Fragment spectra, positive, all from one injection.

{"Spectrum": 1, "CollisionEnergy": 30, "Precursor": 433.2082, "moz": [70.065, 72.081, 86.096, 102.055, 132.102, 159.076, 187.071, 188.070, 205.097, 263.106], "rel": [298, 108, 264, 86, 61, 61, 72, 999, 215, 73], "ann": ["C4H8N+", "C4H10N+", "C5H12N+", "C4H8NO2+", "C6H14NO2+", "C6H11N2O3+", "C7H11N2O4+", "C11H10NO2+", "C11H13N2O2+", "C18H15O2+"]}
Assignment: [M+H]+ of C21H28N4O6; a weak lead is CCC(C)C(N)C(=O)NC(CC(=O)O)C(=O)NC(Cc1c[nH]c2ccccc12)C(=O)O or something close to it. Retention 3.1 min.

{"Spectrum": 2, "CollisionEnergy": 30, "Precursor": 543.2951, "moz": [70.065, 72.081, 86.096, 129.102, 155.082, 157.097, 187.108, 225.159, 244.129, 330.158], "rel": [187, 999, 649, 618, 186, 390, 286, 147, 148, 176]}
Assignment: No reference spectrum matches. No confident formula. Small ions: 157.097 C7H13N2O2+, 155.082 C7H11N2O2+, 129.102 C6H13N2O+, 86.096 C5H12N+, 72.081 C4H10N+, 70.065 C4H8N+. Often a marker: 86.096 (leucine or isoleucine immonium), 70.065 (proline immonium); isomers are possible. The spectrum may be mixed. Retention 3.2 min.

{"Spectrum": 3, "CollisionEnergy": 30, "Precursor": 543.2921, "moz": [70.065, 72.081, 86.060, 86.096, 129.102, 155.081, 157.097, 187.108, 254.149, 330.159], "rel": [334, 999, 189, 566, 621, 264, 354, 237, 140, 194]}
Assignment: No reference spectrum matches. Candidate ion formulas, none certain: C23H43F3N4O5P+, score 0.97. If right, neutral C23H42F3N4O5P, [M+H]+. If C23H43F3N4O5P+: peaks explained: 330.159 C11H26FN3O5P+, 157.097 C7H13N2O2+, 155.081 C7H11N2O2+, 129.102 C6H13N2O+, 86.096 C5H12N+, 86.060 C4H8NO+, 72.081 C4H10N+, 70.065 C4H8N+. The spectrum may be mixed. Retention 3.2 min.

{"Spectrum": 4, "Z": "1+", "CollisionEnergy": 30, "Precursor": 302.2076, "moz": [70.065, 72.081, 86.096, 116.070, 118.086, 157.133, 185.128, 189.123, 231.170], "rel": [71, 54, 665, 41, 46, 999, 149, 52, 30], "ann": ["C4H8N+", "C4H10N+", "C5H12N+", "C5H10NO2+", "C5H12NO2+", "C8H17N2O+", "C9H17N2O2+", "C8H17N2O3+", ""]}
Assignment: [M+H]+ of C14H27N3O4; a weak lead is Ala-Ile-Val, CCC(C)C(NC(=O)C(C)N)C(=O)NC(C(=O)O)C(C)C or something close to it. Retention 3.3 min.
Structure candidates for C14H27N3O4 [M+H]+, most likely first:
- Ala-Ile-Val, CCC(C)C(NC(=O)C(C)N)C(=O)NC(C(=O)O)C(C)C (0.58)
- Ala-Leu-Val, CC(C)CC(NC(=O)C(C)N)C(=O)NC(C(=O)O)C(C)C (0.06)
- something else (0.36)

{"Spectrum": 5, "Z": "1+", "CollisionEnergy": 30, "Precursor": 655.3421, "moz": [70.065, 86.060, 169.097, 171.076, 268.129, 311.171, 315.166, 339.166, 396.187, 485.235], "rel": [265, 165, 219, 237, 177, 194, 630, 406, 210, 999], "ann": ["C4H8N+", "C4H8NO+", "C8H13N2O2+", "C7H11N2O3+", "C12H18N3O4+", "C14H23N4O4+", "C13H23N4O5+", "C15H23N4O5+", "", "C20H33N6O8+"]}
Assignment: C28H47N8O10+; most likely C28H46N8O10 as [M+H]+. No structure assigned. Retention 3.2 min.

{"Spectrum": 6, "Z": "1+", "CollisionEnergy": 30, "Precursor": 328.2332, "moz": [70.065, 72.081, 86.096, 89.060, 106.050, 116.071, 133.086, 134.089, 143.118, 197.128], "rel": [898, 254, 999, 569, 775, 205, 336, 212, 191, 646], "ann": ["", "", "", "C4H9O2+", "", "", "C6H13O3+", "", "", ""]}
Assignment: Best ion formula, uncertain: C14H34NO7+. Likely class: Organooxygen compounds. A better scan would help confirm this. Retention 3.2 min.

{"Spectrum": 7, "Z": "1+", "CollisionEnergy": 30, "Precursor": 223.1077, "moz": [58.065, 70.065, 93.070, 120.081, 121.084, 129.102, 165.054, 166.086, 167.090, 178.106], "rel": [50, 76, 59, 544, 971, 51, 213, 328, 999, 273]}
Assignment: Composition C11H15N2O3+; not identified further. Some main peaks are unassigned, so the spectrum may be mixed. Retention 3.1 min.

{"Spectrum": 8, "Z": "1+", "CollisionEnergy": 30, "Precursor": 458.2612, "moz": [70.065, 72.081, 86.060, 86.096, 157.097, 189.087, 229.155, 302.171], "rel": [59, 23, 92, 392, 43, 999, 42, 20], "ann": ["C4H8N+", "", "C4H8NO+", "C5H12N+", "C7H13N2O2+", "C7H13N2O4+", "C11H21N2O3+", ""]}
Assignment: Best ion formula, uncertain: C20H36N5O7+. Retention 3.2 min.

{"Spectrum": 9, "Z": "1+", "CollisionEnergy": 30, "Precursor": 200.0473, "moz": [154.042, 200.047], "rel": [999, 65], "ann": ["C8H9ClN+", "C9H11ClNO2+ (precursor)"]}
Assignment: Tentatively Fenclonine, NC(Cc1ccc(Cl)cc1)C(=O)O (C9H10ClNO2, [M+H]+). Likely class: Carboxylic acids and derivatives. Retention 3.2 min.
Structure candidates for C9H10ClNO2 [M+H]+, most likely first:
- Fenclonine, NC(Cc1ccc(Cl)cc1)C(=O)O (0.55)
- 2-Chloro-phenylalanine, NC(Cc1ccccc1Cl)C(=O)O (0.14)
- 3-chloro-phenylalanine, NC(Cc1cccc(Cl)c1)C(=O)O (0.09)
- something else (0.22)

{"Spectrum": 10, "CollisionEnergy": 30, "Precursor": 316.2121, "moz": [70.065, 86.096, 87.044, 116.071, 159.065, 173.128, 176.092, 203.114, 216.123, 316.212], "rel": [149, 210, 64, 250, 98, 195, 304, 75, 999, 825], "ann": ["C4H8N+", "C5H12N+", "C4H7O2+", "C5H10NO2+", "C7H11O4+", "", "C7H14NO4+", "", "C10H18NO4+", "C16H30NO5+ (precursor)"]}
Assignment: Tentatively COC(=O)CCC(=O)OCCN1C(C)(C)CC(O)CC1(C)C (C16H29NO5, [M+H]+). Retention 3.2 min.
Structure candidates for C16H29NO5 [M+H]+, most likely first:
- COC(=O)CCC(=O)OCCN1C(C)(C)CC(O)CC1(C)C (0.55)
- C=C(CC(=O)OC)OOCCN1C(C)(C)CC(O)CC1(C)C (0.04)
- something else (0.41)

{"Spectrum": 11, "Z": "1+", "CollisionEnergy": 30, "Precursor": 411.2604, "moz": [70.065, 72.081, 86.096, 116.071, 120.081, 129.102, 171.149, 199.144, 213.123, 214.127], "rel": [251, 67, 46, 96, 21, 23, 77, 25, 999, 21], "ann": ["C4H8N+", "C4H10N+", "C5H12N+", "C5H10NO2+", "", "", "C9H19N2O+", "", "C10H17N2O3+", ""]}
Assignment: [M+H]+ of C20H34N4O5; probably CC(C)C(N)C(=O)NC(C(=O)N1CCCC1C(=O)N1CCCC1C(=O)O)C(C)C or a near isomer. Likely class: Polypeptides. Retention 3.2 min.
Structure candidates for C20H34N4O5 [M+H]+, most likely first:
- CC(C)C(N)C(=O)NC(C(=O)N1CCCC1C(=O)N1CCCC1C(=O)O)C(C)C (0.76)
- something else (0.24)

{"Spectrum": 12, "Z": "1+", "CollisionEnergy": 30, "Precursor": 200.0472, "moz": [154.042, 200.047], "rel": [999, 66], "ann": ["C8H9ClN+", "C9H11ClNO2+ (precursor)"]}
Assignment: Tentatively Fenclonine, NC(Cc1ccc(Cl)cc1)C(=O)O (C9H10ClNO2, [M+H]+). Likely class: Carboxylic acids and derivatives. Retention 3.3 min.
Structure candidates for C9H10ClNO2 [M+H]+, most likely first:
- Fenclonine, NC(Cc1ccc(Cl)cc1)C(=O)O (0.55)
- 2-Chloro-phenylalanine, NC(Cc1ccccc1Cl)C(=O)O (0.14)
- 3-chloro-phenylalanine, NC(Cc1cccc(Cl)c1)C(=O)O (0.09)
- something else (0.22)

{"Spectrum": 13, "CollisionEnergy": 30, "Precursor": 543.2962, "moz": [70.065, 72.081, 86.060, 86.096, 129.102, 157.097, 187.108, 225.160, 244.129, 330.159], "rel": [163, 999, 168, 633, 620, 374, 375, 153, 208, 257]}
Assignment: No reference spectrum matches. Candidate ion formulas, none certain: C24H43N6O6S+, score 0.25; C32H39N4O4+, score 0.11. Small ions: 157.097 C7H13N2O2+, 129.102 C6H13N2O+, 86.096 C5H12N+, 86.060 C4H8NO+, 72.081 C4H10N+, 70.065 C4H8N+. Often a marker: 86.096 (leucine or isoleucine immonium), 70.065 (proline immonium); isomers are possible. The spectrum may be mixed. Retention 3.2 min.

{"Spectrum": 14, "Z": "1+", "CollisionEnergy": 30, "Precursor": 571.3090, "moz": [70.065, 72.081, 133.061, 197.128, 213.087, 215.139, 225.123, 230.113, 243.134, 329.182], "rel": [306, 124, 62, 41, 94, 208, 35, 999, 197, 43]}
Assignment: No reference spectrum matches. No confident formula. Small ions: 72.081 C4H10N+, 70.065 C4H8N+. Often a marker: 70.065 (proline immonium); isomers are possible. Retention 3.2 min.

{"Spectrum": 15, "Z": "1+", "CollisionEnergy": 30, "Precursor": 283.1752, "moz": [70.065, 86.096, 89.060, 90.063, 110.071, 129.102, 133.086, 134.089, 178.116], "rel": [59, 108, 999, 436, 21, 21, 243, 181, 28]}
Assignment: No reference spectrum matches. No confident formula. Small ions: 133.086 C6H13O3+, 89.060 C4H9O2+, 86.096 C5H12N+, 70.065 C4H8N+. Often a marker: 133.086 (polyethylene glycol unit), 89.060 (polyethylene glycol unit); isomers are possible. Retention 3.2 min.

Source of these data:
Source: Lacticaseibacillus casei
Instrument: Thermo Orbitrap Exploris 120
Sample metadata: genotype: evolved strain; treatment: hydrogen peroxide oxidative stress; dose: 1.5 mM; medium: MRS; method: positive ion mode, reversed phase; material: bacterial cells; time: 2 hours
Dataset: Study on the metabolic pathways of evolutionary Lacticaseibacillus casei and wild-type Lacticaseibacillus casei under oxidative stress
